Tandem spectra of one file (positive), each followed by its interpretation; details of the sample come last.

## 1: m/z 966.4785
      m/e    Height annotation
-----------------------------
   86.097      1000 C5H12N+
  129.102       182 C6H13N2O+
  136.076       280 C8H10NO+
  140.143       179 C9H18N+
  203.066       113 C7H11N2O5+
  215.139       140 C10H19N2O3+
  227.175       104 C12H23N2O2+
  243.134       222 C11H19N2O4+
  253.118       202 C12H17N2O4+
  260.088       320 C9H14N3O6+
  272.124       164 C11H18N3O5+
  313.151       145
  331.161       163
  341.145       105
  359.156       188
  444.245       134
  454.230        97
  472.240       153
Result: Tentative composition C43H68N9O16+. RT = 273 s

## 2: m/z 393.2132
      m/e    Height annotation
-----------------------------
   84.081        40 C5H10N+
   86.097      1000 C5H12N+
   87.056        42 C3H7N2O+
  110.072        29
  120.081       268
  129.102        45 C6H13N2O+
  138.091        51 C8H12NO+
  141.102        78 C7H13N2O+
  143.118        54 C7H15N2O+
  155.118       182 C8H15N2O+
  166.086       130 C9H12NO2+
  183.113       213 C9H15N2O2+
  186.124        29
  200.139       770 C9H18N3O2+
  223.108        29
  228.134       163 C10H18N3O3+
  279.170        48 C15H23N2O3+
  359.160        27
Result: [M+H]+ of C19H28N4O5; a weak lead is Asn-Ile-Phe, CCC(C)C(NC(=O)C(N)CC(N)=O)C(=O)NC(Cc1ccccc1)C(=O)O or something close to it. RT = 274 s.
Structure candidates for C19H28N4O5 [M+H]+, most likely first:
  Asn-Ile-Phe, CCC(C)C(NC(=O)C(N)CC(N)=O)C(=O)NC(Cc1ccccc1)C(=O)O, p=0.10
  Asn-Leu-Phe, CC(C)CC(NC(=O)C(N)CC(N)=O)C(=O)NC(Cc1ccccc1)C(=O)O, p=0.08
  other, p=0.82

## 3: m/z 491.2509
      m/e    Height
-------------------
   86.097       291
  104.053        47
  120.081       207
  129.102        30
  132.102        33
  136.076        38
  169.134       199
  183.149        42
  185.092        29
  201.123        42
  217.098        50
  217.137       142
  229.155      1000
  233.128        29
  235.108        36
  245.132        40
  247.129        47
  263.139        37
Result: Small ions: 169.134 C9H17N2O+, 86.097 C5H12N+. No confident formula. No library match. RT = 274 s

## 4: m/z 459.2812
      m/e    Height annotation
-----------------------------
   84.081        38
   86.097      1000 C5H12N+
  116.071        52 C5H10NO2+
  120.081        67
  129.102        38
  132.102        55 C6H14NO2+
  153.102        44 C8H13N2O+
  169.097        49 C8H13N2O2+
  183.113        77 C9H15N2O2+
  185.165        89 C10H21N2O+
  187.108       136 C8H15N2O3+
  201.106        41
  201.124       197 C9H17N2O3+
  215.103       126 C9H15N2O4+
  229.119       212 C10H17N2O4+
  231.170       149 C11H23N2O3+
  245.186       104 C12H25N2O3+
  328.187        80 C15H26N3O5+
Result: [M+H]+ of C21H38N4O7; a weak lead is CCC(C)C(N)C(=O)NC(CC(C)C)C(=O)NC(CC(=O)O)C(=O)NC(C(=O)O)C(C)C or something close to it. RT = 276 s

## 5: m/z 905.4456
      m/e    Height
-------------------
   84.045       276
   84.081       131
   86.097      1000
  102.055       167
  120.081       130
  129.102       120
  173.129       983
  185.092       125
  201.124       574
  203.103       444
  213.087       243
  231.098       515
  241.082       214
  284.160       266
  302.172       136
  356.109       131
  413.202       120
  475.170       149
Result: Small ions: 173.129 C8H17N2O2+, 129.102 C6H13N2O+, 102.055 C4H8NO2+, 86.097 C5H12N+, 84.081 C5H10N+, 84.045 C4H6NO+. No confident formula. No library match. RT = 276 s

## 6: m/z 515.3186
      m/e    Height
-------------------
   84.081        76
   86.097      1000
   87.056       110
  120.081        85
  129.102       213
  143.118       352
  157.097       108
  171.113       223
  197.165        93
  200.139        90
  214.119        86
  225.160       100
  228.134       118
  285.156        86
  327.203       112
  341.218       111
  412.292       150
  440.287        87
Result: Small ions: 171.113 C8H15N2O2+, 157.097 C7H13N2O2+, 143.118 C7H15N2O+, 129.102 C6H13N2O+, 87.056 C3H7N2O+, 86.097 C5H12N+, 84.081 C5H10N+. Ranked ion formulas (unconfirmed): C23H43N6O7+ 0.17. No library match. RT = 278 s

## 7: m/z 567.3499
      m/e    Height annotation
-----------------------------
   84.081       194 C5H10N+
   86.097      1000 C5H12N+
  116.071       224 C5H10NO2+
  120.081       217
  129.102       196 C6H13N2O+
  141.102       241 C7H13N2O+
  155.082       602 C7H11N2O2+
  169.097       266 C8H13N2O2+
  183.149       159 C10H19N2O+
  226.119       618 C10H16N3O3+
  229.155       149 C11H21N2O3+
  240.171       238 C12H22N3O2+
  268.165       418 C13H22N3O3+
  311.208       540
  339.203       524 C16H27N4O4+
  424.292       310 C21H38N5O4+
  452.287       510 C22H38N5O5+
  567.354       177 C27H47N6O7+ precursor
Result: Likely formula C27H46N6O7 ([M+H]+, ion C27H47N6O7+). RT = 278 s

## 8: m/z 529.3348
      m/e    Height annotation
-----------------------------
   86.097      1000 C5H12N+
  120.081       143
  129.102       349 C6H13N2O+
  143.118       233 C7H15N2O+
  171.113       240 C8H15N2O2+
  183.113       142 C9H15N2O2+
  186.124       158 C8H16N3O2+
  196.144       178 C10H18N3O+
  197.128       177 C10H17N2O2+
  200.139       925 C9H18N3O2+
  214.119       200 C9H16N3O3+
  214.154       151
  228.134       651 C10H18N3O3+
  285.156       182 C12H21N4O4+
  299.171       320 C13H23N4O4+
  327.202       182 C15H27N4O4+
  353.218       148 C17H29N4O4+
  398.240       170 C18H32N5O5+
Result: Tentative composition C24H45N6O7+. This spectrum alone may not be enough to confirm it. RT = 279 s

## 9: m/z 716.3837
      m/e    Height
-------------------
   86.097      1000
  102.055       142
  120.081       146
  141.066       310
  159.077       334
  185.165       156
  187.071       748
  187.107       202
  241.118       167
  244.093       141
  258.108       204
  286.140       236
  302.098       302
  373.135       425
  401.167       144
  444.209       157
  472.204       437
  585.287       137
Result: Small ions: 159.077 C6H11N2O3+, 141.066 C6H9N2O2+, 102.055 C4H8NO2+, 86.097 C5H12N+. No confident formula. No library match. RT = 280 s

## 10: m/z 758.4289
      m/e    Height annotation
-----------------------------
   84.081        64 C5H10N+
   86.097       782 C5H12N+
  120.081        63
  129.102        82 C6H13N2O+
  157.097       182 C7H13N2O2+
  173.128       135 C8H17N2O2+
  185.092       333 C8H13N2O3+
  195.076        75 C9H11N2O3+
  213.087       140 C9H13N2O4+
  215.139       274 C10H19N2O3+
  219.134       182 C9H19N2O4+
  243.134       469 C11H19N2O4+
  316.187      1000 C14H26N3O5+
  326.171       483 C15H24N3O5+
  344.181       244 C15H26N3O6+
  397.245        86
  415.255        80
  425.240       183
Result: Likely formula C34H59N7O12 ([M+H]+, ion C34H60N7O12+). A better scan would help confirm this. RT = 281 s

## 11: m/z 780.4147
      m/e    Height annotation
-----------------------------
   84.045       163 C4H6NO+
   84.081       140 C5H10N+
   86.097      1000 C5H12N+
  120.081       237
  129.102       184 C6H13N2O+
  136.076       192 C8H10NO+
  159.077       161 C6H11N2O3+
  173.129       866 C8H17N2O2+
  187.071       257
  201.123       537 C9H17N2O3+
  300.155       261
  316.150       498
  369.177       174
  383.192       231
  387.188       297
  482.261       416
  500.272       212
  581.330       154
Result: Tentative composition C34H59N7NaO12+. Another ion of the same compound would help confirm this. RT = 282 s

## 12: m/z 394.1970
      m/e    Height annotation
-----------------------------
   84.081        21
   86.097       462 C5H12N+
   88.040        30
  104.053        49
  120.081       343
  133.032        34
  138.091        42 C8H12NO+
  141.102        82 C7H13N2O+
  150.058        65
  155.118        20
  156.102        66 C8H14NO2+
  166.086       163 C9H12NO2+
  183.113       100 C9H15N2O2+
  184.097        33
  201.123      1000 C9H17N2O3+
  213.087        22
  229.118       124 C10H17N2O4+
  235.108        31
Result: [M+H]+ of C19H27N3O6; a weak lead is Asp-Ile-Phe, CCC(C)C(NC(=O)C(N)CC(=O)O)C(=O)NC(Cc1ccccc1)C(=O)O or something close to it. RT = 283 s.
Structure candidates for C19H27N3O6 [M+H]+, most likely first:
  Asp-Ile-Phe, CCC(C)C(NC(=O)C(N)CC(=O)O)C(=O)NC(Cc1ccccc1)C(=O)O, p=0.52
  Asp-Leu-Phe, CC(C)CC(NC(=O)C(N)CC(=O)O)C(=O)NC(Cc1ccccc1)C(=O)O, p=0.07
  other, p=0.41

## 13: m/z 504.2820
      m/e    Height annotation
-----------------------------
   86.097      1000 C5H12N+
  117.055       129 C5H9O3+
  120.081       341
  141.102       786 C7H13N2O+
  143.118       122 C7H15N2O+
  166.086       147 C9H12NO2+
  169.097       705 C8H13N2O2+
  183.149       453 C10H19N2O+
  187.108       128 C8H15N2O3+
  211.144       208 C11H19N2O2+
  217.134       274 C13H17N2O+
  223.108       108 C11H15N2O3+
  245.129       131 C14H17N2O2+
  282.181       189 C14H24N3O3+
  302.150       179 C16H20N3O3+
  339.202       146 C16H27N4O4+
  433.245       176 C22H33N4O5+
  504.282       456 C25H38N5O6+ precursor
Result: Likely formula C25H37N5O6 ([M+H]+, ion C25H38N5O6+). A better scan would help confirm this. RT = 285 s.
Structure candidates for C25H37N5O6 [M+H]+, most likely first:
  CC(C)CC(N)C(=O)NC(CCC(N)=O)C(=O)NC(Cc1ccccc1)C(=O)N1CCCC1C(=O)O (in silico), p=0.14
  other, p=0.86

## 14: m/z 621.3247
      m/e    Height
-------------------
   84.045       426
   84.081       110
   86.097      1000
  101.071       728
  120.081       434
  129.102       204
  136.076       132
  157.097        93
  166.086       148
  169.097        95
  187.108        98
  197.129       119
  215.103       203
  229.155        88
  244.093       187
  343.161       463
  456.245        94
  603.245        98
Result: Small ions: 169.097 C8H13N2O2+, 157.097 C7H13N2O2+, 136.076 C8H10NO+, 129.102 C6H13N2O+, 101.071 C4H9N2O+, 86.097 C5H12N+, 84.081 C5H10N+, 84.045 C4H6NO+. No confident formula. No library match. RT = 287 s

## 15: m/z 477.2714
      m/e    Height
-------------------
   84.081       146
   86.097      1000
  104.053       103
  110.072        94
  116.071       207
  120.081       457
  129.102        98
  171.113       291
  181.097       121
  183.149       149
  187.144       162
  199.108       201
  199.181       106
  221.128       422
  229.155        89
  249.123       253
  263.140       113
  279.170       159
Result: Small ions: 171.113 C8H15N2O2+, 129.102 C6H13N2O+, 116.071 C5H10NO2+, 110.072 C5H8N3+, 86.097 C5H12N+, 84.081 C5H10N+. No confident formula. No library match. RT = 288 s

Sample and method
Study organism: Lingulodinium
MS platform: Q Exactive
Study design: Environmental metabolomics of seawater dissolved organic matter and sea spray aerosol collected during a spring dinoflagellate red tide at a coastal pier. Samples were taken on successive days to follow changes over the bloom.
Material: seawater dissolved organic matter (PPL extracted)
Method: positive mode
Setting: coastal pier, red tide bloom
Data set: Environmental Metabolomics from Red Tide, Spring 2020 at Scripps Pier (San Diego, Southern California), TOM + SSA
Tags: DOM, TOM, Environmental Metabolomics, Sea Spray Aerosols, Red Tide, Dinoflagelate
